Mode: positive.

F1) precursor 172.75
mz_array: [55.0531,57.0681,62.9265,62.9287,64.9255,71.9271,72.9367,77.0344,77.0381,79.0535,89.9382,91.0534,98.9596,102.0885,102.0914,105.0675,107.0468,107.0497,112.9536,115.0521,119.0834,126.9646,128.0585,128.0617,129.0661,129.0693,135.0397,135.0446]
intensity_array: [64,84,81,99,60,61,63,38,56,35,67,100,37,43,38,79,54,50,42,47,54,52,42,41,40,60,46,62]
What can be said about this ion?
Unassigned. tR 28.2 min.

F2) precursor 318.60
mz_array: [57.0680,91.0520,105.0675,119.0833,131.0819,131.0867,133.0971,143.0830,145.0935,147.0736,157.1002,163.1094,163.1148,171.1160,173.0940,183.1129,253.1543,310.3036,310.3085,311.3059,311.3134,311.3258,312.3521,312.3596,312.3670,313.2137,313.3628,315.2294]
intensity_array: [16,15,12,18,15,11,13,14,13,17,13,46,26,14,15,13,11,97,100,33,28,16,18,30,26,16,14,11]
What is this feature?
Unassigned. tR 28.1 min.

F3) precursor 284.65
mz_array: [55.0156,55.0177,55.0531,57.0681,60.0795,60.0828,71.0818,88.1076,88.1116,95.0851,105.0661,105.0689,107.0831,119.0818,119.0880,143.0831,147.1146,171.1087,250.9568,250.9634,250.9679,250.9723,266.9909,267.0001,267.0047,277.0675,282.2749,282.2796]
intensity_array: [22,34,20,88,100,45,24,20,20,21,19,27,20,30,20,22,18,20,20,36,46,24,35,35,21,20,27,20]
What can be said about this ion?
Low-mass fragments fit 55.0177 C3H3O+. tR 28.2 min.

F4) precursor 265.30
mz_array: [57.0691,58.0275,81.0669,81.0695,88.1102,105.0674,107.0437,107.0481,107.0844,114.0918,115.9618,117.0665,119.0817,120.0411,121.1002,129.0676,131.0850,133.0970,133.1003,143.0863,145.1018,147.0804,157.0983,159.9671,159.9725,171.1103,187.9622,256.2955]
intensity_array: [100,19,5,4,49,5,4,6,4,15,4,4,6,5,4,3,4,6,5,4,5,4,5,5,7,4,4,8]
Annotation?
No confident match or formula. tR 28.1 min.

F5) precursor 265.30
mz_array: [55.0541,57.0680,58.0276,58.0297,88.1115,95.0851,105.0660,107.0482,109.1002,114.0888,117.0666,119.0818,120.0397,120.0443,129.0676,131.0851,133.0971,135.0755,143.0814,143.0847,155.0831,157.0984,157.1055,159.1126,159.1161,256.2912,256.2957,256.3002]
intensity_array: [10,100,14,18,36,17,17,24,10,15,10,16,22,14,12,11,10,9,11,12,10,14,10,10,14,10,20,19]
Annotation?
Low-mass fragments fit 55.0541 C4H7+. tR 28.1 min.

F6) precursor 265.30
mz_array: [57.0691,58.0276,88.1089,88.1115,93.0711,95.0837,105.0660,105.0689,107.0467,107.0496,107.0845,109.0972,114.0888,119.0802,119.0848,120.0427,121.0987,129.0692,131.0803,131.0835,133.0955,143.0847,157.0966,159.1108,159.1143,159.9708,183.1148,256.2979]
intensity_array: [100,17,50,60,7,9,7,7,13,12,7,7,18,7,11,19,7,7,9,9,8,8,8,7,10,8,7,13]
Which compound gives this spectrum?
Unassigned. tR 28.1 min.

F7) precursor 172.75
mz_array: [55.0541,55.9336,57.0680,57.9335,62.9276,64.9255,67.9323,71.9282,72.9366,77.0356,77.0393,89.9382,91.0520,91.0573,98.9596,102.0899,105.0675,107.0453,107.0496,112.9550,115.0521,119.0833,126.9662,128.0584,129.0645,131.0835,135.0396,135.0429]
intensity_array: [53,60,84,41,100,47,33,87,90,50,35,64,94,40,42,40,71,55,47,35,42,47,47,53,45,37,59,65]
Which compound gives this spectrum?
Not annotated. tR 28.1 min.

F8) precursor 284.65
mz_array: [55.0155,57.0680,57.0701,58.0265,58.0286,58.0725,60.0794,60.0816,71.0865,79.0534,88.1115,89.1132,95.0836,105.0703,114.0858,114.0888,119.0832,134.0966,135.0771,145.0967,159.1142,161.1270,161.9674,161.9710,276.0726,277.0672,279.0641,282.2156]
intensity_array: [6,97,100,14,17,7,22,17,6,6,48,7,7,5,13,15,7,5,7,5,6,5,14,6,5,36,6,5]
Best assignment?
Low-mass fragments fit 58.0286 C2H4NO+, 57.0701 C4H9+. tR 28.1 min.

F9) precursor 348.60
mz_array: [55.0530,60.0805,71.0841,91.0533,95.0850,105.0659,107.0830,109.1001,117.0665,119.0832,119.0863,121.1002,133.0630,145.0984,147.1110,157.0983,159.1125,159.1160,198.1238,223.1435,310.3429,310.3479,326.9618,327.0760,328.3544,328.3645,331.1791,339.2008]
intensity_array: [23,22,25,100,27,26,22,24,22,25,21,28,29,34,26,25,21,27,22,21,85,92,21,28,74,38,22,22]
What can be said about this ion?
Low-mass fragments fit 105.0659 C3H9N2O2+, 60.0805 C3H10N+. tR 28.1 min.

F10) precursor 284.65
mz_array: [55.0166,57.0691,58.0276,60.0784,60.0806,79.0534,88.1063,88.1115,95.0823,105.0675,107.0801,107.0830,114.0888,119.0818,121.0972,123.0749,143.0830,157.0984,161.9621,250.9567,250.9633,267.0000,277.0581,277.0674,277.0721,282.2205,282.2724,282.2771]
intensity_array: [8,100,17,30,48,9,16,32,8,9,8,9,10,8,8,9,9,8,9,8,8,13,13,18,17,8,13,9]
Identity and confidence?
Low-mass fragments fit 60.0806 C3H10N+. tR 28.1 min.

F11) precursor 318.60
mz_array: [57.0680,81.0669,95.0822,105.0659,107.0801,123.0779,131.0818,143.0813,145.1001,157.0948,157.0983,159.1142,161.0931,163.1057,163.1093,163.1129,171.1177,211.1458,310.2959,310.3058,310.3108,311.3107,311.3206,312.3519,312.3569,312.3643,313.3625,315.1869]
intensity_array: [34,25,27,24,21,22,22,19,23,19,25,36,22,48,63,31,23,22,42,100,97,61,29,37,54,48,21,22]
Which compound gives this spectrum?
Low-mass fragments fit 105.0659 C3H9N2O2+. tR 28.1 min.

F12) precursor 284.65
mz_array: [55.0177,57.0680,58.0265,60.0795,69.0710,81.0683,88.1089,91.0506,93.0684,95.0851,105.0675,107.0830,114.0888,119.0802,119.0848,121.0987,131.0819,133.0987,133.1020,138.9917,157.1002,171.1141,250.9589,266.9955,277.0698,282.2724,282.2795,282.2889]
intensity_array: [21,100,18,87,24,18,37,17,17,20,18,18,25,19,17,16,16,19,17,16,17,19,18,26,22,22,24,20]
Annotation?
Low-mass fragments fit 55.0177 C3H3O+. tR 28.1 min.

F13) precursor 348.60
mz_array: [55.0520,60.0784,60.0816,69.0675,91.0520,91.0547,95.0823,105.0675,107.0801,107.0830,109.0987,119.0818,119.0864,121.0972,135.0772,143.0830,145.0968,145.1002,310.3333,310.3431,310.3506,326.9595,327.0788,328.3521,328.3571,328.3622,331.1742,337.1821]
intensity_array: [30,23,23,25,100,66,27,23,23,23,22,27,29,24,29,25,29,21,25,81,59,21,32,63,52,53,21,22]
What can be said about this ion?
Low-mass fragments fit 121.0972 C4H13N2O2+, 119.0818 C4H11N2O2+, 91.0547 C7H7+. tR 28.1 min.

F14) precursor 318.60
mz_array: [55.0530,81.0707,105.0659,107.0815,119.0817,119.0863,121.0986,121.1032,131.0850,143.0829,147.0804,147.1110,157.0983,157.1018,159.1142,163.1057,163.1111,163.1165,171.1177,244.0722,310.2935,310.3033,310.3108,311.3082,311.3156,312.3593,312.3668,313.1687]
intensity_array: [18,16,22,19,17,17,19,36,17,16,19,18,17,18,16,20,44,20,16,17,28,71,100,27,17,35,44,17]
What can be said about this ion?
Low-mass fragments fit 107.0815 C3H11N2O2+, 105.0659 C3H9N2O2+. tR 28.1 min.

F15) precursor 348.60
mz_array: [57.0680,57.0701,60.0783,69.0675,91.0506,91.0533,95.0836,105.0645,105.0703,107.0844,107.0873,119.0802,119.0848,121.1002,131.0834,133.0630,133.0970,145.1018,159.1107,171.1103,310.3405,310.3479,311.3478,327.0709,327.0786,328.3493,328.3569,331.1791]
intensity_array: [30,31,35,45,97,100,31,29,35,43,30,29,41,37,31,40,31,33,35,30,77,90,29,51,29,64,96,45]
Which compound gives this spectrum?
Low-mass fragments fit 105.0703 C8H9+, 57.0701 C4H9+. tR 28.1 min.

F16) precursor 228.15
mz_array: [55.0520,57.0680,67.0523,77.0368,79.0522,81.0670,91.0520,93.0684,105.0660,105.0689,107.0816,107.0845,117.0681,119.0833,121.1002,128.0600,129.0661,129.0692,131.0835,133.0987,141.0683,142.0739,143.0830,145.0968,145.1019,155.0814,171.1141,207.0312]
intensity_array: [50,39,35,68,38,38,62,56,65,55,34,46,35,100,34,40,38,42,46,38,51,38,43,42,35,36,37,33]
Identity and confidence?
Low-mass fragments fit 107.0816 C3H11N2O2+. tR 28.1 min.

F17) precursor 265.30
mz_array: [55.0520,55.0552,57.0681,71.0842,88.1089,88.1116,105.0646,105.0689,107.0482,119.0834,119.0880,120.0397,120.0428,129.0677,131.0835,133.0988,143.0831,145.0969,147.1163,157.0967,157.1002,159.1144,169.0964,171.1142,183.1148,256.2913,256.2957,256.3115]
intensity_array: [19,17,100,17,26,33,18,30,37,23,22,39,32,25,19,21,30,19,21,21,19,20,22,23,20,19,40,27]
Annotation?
Unassigned. tR 28.2 min.

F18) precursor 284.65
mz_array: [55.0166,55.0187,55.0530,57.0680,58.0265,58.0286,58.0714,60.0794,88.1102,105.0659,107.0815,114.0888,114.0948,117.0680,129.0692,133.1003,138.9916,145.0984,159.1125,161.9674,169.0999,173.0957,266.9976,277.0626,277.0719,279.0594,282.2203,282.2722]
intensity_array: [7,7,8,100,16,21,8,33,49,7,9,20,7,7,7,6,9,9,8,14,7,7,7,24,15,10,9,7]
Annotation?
Low-mass fragments fit 58.0286 C2H4NO+. tR 28.1 min.

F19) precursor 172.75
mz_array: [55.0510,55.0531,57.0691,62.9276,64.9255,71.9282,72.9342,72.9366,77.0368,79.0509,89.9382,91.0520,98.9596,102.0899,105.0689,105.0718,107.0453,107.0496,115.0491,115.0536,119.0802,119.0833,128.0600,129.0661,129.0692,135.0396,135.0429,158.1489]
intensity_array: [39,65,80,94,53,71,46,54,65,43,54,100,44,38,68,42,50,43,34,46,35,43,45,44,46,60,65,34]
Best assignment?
Not annotated. tR 28.1 min.

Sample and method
Species named by the depositors: Water
Study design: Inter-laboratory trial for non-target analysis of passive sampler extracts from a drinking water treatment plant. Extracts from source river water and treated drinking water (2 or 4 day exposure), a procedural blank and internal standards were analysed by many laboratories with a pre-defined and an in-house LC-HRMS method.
Method: in-house method, reversed-phase LC-HRMS
Material: drinking water passive sampler extract
